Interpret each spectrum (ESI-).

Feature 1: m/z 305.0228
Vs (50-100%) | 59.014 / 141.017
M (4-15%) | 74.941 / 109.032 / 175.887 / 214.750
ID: Reads as salt cluster ion (C8H12O8Na3-). This scan alone may not settle the call. (p = 0.94). Elutes at 1327 s. Collision energy 30.

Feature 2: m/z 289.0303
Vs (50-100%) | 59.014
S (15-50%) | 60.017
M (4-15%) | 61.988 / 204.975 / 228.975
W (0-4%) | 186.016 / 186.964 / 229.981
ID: Not annotated. The spectrum may be mixed. Elutes at 1326 s. Collision energy 30.

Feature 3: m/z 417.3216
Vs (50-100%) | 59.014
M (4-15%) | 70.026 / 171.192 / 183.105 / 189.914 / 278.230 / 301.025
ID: Tentative composition C23H45O6-. (p = 0.65). Elutes at 1328 s. Collision energy 30.
Annotated peaks: m/z 59.014 C2H3O2-

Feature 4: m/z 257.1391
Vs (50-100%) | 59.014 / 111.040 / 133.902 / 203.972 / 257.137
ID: Tentative composition C13H21O5-. Another ion of the same compound would help confirm this. The spectrum may be mixed. Elutes at 1328 s. Collision energy 30.

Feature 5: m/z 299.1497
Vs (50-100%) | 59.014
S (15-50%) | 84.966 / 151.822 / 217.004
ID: Tentative composition C15H23O6-. This scan alone may not settle the call. (p = 0.71) The spectrum may be mixed. Elutes at 1324 s. Collision energy 30.
Annotated peaks: m/z 59.014 C2H3O2-

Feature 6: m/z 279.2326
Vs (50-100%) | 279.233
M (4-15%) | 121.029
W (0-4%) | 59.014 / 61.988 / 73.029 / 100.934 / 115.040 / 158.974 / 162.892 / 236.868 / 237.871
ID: Ion formula C18H31O2-; adduct and structure open. Elutes at 1329 s. Collision energy 30.

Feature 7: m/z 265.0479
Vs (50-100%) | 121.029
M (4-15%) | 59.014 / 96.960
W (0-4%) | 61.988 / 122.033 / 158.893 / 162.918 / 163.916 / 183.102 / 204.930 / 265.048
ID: Tentative composition C14H8F3O2-. This scan alone may not settle the call. (p = 0.70). Elutes at 1326 s. Collision energy 30.
Possible structures for C14H9F3O2 [M-H]- (probability): 4-[4-(trifluoromethyl)phenoxy]benzaldehyde, O=Cc1ccc(Oc2ccc(C(F)(F)F)cc2)cc1, p=0.11; none of these, p=0.89
Annotated peaks: m/z 59.014 C2H3O2-; m/z 121.029 C7H5O2-; m/z 265.048 C14H8F3O2- (precursor)

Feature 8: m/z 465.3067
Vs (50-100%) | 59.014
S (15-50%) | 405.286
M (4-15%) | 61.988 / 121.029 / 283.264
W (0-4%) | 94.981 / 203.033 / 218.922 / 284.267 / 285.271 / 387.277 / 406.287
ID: Losses from the precursor: C2H4O2 to 405.286. Formula candidates: C23H45O9- (score 0.55, explains 65%). Assuming C23H45O9-: main product ions: 405.286 C21H41O7-, 283.264 C18H35O2-, 121.029 C7H5O2-, 59.014 C2H3O2-. Elutes at 1329 s. Collision energy 30.

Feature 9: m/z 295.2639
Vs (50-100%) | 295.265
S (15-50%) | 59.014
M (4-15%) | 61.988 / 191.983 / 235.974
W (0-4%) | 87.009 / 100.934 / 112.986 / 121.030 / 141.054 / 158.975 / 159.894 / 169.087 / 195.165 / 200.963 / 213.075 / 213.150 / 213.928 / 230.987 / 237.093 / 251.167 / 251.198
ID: Ion formula C19H35O2-; adduct and structure open. Elutes at 1325 s. Collision energy 30.

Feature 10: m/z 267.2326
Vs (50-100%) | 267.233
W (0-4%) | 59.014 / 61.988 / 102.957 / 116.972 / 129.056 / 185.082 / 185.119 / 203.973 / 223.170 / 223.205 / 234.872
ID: Tentative composition C17H31O2-. Elutes at 1328 s. Collision energy 30.

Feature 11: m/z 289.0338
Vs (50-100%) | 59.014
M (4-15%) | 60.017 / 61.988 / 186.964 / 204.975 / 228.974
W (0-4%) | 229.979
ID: Formula candidates: C9H10ClN4O5- (score 0.21, explains 46%). The spectrum may be mixed. Elutes at 1329 s. Collision energy 30.

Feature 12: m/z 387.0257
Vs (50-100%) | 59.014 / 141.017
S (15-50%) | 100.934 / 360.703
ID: Reads as salt cluster ion (C10H15O10Na4-). This scan alone may not settle the call. (p = 0.82) The spectrum may be mixed. Elutes at 1326 s. Collision energy 30.

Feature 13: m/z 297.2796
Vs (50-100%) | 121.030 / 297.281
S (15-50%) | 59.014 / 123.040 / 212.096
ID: Tentative composition C19H37O2-. The spectrum may be mixed. Elutes at 1326 s. Collision energy 30.

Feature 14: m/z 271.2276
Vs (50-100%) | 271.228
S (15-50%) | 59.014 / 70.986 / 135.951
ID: Tentative composition C16H31O3-. Another ion of the same compound would help confirm this. The spectrum may be mixed. Elutes at 1326 s. Collision energy 30.

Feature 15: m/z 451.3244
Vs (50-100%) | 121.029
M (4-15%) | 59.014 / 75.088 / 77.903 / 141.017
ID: Formula candidates: C27H47O3S- (score 0.53, explains 58%). If right, neutral C27H48O3S, [M-H]-. Assuming C27H47O3S-: main product ions: 121.029 C7H5O2-, 59.014 C2H3O2-. Elutes at 1328 s. Collision energy 30.

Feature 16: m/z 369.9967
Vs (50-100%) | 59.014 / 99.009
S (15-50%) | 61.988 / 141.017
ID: Reads as magnesium adduct ion (MgC16H9NO6Cl-). (p = 0.51) The spectrum may be mixed. Elutes at 1324 s. Collision energy 30.

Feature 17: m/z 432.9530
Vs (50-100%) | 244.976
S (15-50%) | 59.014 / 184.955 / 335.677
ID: Reads as inorganic or metal-containing ion. (p = 0.80). Elutes at 1325 s. Collision energy 30.

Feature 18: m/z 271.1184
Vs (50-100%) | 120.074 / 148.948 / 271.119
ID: Tentative composition C13H19O6-. This scan alone may not settle the call. The spectrum may be mixed. Elutes at 1326 s. Collision energy 30.

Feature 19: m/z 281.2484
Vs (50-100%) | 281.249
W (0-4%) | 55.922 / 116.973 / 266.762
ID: Tentative composition C18H33O2-. This scan alone may not settle the call. Elutes at 1327 s. Collision energy 30.

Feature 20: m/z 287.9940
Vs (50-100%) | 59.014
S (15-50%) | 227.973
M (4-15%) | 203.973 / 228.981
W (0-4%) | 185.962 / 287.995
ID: Losses from the precursor: C2H4O2 to 227.973. Formula candidates: C8H8N3O5P2- (score 0.68, explains 100%). If right, neutral C8H9N3O5P2, [M-H]-. Assuming C8H8N3O5P2-: fragment formulas: 227.973 C6H4N3O3P2-, 203.973 C4H4N3O3P2-, 59.014 C2H3O2-. Elutes at 1327 s. Collision energy 30.

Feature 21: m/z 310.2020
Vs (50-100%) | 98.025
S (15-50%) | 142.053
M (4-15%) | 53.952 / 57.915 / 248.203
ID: Tentative composition C17H28NO4-. (p = 0.64). Elutes at 1325 s. Collision energy 30.
Annotated peaks: m/z 98.025 C4H4NO2-

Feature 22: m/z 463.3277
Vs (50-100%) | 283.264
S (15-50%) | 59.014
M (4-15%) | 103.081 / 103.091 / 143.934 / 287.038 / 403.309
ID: Tentative composition C24H47O8-. Another ion of the same compound would help confirm this. (p = 0.67). Elutes at 1327 s. Collision energy 30.
Annotated peaks: m/z 59.014 C2H3O2-; m/z 283.264 C18H35O2-

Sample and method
Sample origin: Caenorhabditis elegans
MS platform: Thermo Orbitrap ID-X Tribrid
Study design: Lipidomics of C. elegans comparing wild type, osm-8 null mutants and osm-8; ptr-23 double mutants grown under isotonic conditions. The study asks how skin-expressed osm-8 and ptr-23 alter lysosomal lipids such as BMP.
Material: whole worms (day 1 adults)
Genotype: wild type
Medium: NGM plates with OP50, 51 mM NaCl
Time: day 1 adult
Method: negative mode lipidomics, C18
Project: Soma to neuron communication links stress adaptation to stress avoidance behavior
